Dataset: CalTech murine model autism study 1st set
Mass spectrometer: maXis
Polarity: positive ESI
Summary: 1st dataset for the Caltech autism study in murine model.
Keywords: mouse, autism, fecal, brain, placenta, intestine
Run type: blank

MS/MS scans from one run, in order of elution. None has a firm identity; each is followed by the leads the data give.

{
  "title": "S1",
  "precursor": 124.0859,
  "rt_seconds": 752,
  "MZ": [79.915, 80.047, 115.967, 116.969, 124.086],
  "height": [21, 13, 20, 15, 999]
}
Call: Composition C6H10N3+; not identified further. This scan alone may not settle the call.

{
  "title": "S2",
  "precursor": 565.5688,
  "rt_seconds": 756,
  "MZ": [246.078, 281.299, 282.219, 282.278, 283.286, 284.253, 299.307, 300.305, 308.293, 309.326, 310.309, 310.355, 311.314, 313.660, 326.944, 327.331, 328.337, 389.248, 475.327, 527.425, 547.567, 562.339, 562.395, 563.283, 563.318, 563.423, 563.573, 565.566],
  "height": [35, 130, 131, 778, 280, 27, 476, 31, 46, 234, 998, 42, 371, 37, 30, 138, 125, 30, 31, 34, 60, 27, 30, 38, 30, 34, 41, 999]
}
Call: [M+H]+ of C36H72N2O2; probably N-[2-(hexadecanoylamino)ethyl]octadecanamide, CCCCCCCCCCCCCCCCCC(=O)NCCNC(=O)CCCCCCCCCCCCCCC or a near isomer. Class: Fatty Acyls. This scan alone may not settle the call.
Assigned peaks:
- 565.566 C36H73N2O2+ (precursor)
- 310.309 C20H40NO+
- 309.326 C20H41N2+
- 308.293 C20H38NO+
- 282.278 C18H36NO+
Candidates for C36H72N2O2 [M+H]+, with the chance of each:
- N-[2-(hexadecanoylamino)ethyl]octadecanamide, CCCCCCCCCCCCCCCCCC(=O)NCCNC(=O)CCCCCCCCCCCCCCC 0.74
- other 0.26

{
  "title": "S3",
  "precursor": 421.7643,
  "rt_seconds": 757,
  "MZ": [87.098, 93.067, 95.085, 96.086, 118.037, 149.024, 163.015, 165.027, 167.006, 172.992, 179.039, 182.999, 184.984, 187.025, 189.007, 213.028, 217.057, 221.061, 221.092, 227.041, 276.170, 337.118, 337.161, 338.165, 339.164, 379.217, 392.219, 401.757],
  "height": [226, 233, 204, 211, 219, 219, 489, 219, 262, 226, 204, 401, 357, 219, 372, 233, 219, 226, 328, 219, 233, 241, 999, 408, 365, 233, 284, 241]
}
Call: Mass differences fit HF to 401.757.

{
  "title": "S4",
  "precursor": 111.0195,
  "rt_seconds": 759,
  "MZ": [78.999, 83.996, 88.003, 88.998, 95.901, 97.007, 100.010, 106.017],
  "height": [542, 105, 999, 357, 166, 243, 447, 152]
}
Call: Ion formula probably C2H8O3P+. This scan alone may not settle the call. Some main peaks are unassigned, so the spectrum may be mixed.

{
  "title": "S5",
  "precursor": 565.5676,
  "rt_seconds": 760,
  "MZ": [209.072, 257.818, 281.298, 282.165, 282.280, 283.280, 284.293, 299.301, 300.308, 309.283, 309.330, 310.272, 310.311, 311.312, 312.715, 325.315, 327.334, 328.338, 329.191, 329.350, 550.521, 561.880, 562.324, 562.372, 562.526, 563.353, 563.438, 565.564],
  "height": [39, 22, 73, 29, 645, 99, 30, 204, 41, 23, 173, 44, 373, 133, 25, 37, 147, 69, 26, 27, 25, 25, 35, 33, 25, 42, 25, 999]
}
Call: [M+H]+ of C36H72N2O2; probably N-[2-(hexadecanoylamino)ethyl]octadecanamide, CCCCCCCCCCCCCCCCCC(=O)NCCNC(=O)CCCCCCCCCCCCCCC or a near isomer. Class: Fatty Acyls. This scan alone may not settle the call.
Assigned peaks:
- 565.564 C36H73N2O2+ (precursor)
- 329.350 C20H45N2O+
- 327.334 C20H43N2O+
- 310.311 C20H40NO+
- 310.272 C19H36NO2+
- 284.293 C18H38NO+
- 282.280 C18H36NO+
Candidates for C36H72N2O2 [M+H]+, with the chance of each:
- N-[2-(hexadecanoylamino)ethyl]octadecanamide, CCCCCCCCCCCCCCCCCC(=O)NCCNC(=O)CCCCCCCCCCCCCCC 0.74
- other 0.26

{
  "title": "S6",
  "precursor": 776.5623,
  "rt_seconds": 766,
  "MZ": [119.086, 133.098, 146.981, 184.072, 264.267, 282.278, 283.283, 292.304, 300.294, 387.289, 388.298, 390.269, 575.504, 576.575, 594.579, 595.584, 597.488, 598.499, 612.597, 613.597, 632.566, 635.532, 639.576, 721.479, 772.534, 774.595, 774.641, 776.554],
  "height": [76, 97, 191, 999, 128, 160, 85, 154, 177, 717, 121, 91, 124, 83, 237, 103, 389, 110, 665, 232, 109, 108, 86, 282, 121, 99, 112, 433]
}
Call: Ion formula probably C45H79NO7P+. Class: Glycerophospholipids. This scan alone may not settle the call.
Assigned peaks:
- 776.554 C45H79NO7P+ (precursor)
- 387.289 C25H39O3+
- 282.278 C18H36NO+
- 264.267 C18H34N+
- 184.072 C5H15NO4P+

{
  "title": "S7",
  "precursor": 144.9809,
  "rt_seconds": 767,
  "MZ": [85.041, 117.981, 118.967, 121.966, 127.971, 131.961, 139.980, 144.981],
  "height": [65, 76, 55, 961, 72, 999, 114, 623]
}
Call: Likely inorganic or metal-containing ion.

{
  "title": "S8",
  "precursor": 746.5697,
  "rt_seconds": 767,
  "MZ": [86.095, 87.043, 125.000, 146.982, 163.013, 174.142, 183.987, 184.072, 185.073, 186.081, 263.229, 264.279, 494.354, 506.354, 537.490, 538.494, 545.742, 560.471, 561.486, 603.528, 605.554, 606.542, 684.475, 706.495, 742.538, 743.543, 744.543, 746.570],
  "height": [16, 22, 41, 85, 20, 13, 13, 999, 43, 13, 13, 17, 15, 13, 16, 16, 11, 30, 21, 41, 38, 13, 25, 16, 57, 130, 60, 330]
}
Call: Ion C41H81NO8P+, likely [M+H]+ of C41H80NO8P; structure open. Class: Glycerophospholipids.
Assigned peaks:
- 746.570 C41H81NO8P+ (precursor)
- 184.072 C5H15NO4P+
- 125.000 C2H6O4P+

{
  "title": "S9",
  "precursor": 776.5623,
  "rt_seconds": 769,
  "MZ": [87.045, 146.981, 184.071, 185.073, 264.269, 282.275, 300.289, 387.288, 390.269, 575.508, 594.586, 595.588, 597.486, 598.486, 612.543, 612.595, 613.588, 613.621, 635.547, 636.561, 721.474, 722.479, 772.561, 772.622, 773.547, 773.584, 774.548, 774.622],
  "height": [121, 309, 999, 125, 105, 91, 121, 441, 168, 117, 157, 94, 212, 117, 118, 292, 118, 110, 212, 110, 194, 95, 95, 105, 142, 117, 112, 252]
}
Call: Ion formula probably C45H79NO7P+. Class: Glycerophospholipids. This scan alone may not settle the call.
Assigned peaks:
- 635.547 C40H76O3P+
- 613.588 C42H77O2+
- 612.543 C37H75NO3P+
- 387.288 C25H39O3+
- 300.289 C18H38NO2+
- 264.269 C18H34N+
- 184.071 C9H12O4+•

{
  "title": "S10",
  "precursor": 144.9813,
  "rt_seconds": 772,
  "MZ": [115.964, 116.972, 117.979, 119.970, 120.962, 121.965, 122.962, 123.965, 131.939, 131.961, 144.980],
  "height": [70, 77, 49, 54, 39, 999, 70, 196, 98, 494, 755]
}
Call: Likely inorganic or metal-containing ion.

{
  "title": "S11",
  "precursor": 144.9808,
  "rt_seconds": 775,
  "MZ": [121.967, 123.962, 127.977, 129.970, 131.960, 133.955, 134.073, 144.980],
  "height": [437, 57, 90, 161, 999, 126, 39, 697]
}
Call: Likely inorganic or metal-containing ion.

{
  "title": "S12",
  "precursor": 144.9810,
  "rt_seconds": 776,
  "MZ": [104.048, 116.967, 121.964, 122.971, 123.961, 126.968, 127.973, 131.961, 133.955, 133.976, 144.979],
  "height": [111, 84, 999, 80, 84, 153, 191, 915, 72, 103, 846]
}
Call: Likely inorganic or metal-containing ion.

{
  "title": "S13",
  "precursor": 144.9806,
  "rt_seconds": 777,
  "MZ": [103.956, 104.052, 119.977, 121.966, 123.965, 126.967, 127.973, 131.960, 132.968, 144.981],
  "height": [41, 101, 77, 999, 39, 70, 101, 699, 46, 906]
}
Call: Likely inorganic or metal-containing ion.

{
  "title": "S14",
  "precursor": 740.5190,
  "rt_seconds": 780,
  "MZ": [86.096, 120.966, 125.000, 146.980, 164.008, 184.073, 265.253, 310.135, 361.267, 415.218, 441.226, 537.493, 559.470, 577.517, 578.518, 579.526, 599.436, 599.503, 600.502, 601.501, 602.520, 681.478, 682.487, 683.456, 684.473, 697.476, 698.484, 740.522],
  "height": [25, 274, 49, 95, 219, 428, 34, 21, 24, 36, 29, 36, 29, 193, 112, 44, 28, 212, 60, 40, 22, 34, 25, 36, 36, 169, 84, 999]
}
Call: Ion formula probably C39H76NNaO8P+. Class: Glycerophospholipids.
Assigned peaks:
- 740.522 C39H76NNaO8P+ (precursor)
- 697.476 C37H71NaO8P+ (C2H5N lost)
- 683.456 C36H69NaO8P+ (C3H7N lost)
- 599.436 C32H65NaO6P+
- 265.253 C18H33O+
- 164.008 C2H8NNaO4P+
- 86.096 C5H12N+

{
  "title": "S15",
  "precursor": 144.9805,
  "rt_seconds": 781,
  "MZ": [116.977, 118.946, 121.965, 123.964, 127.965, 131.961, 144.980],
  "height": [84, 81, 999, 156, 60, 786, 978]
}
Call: Ion formula probably C2H7ClO3P+. This scan alone may not settle the call. Some main peaks are unassigned, so the spectrum may be mixed.
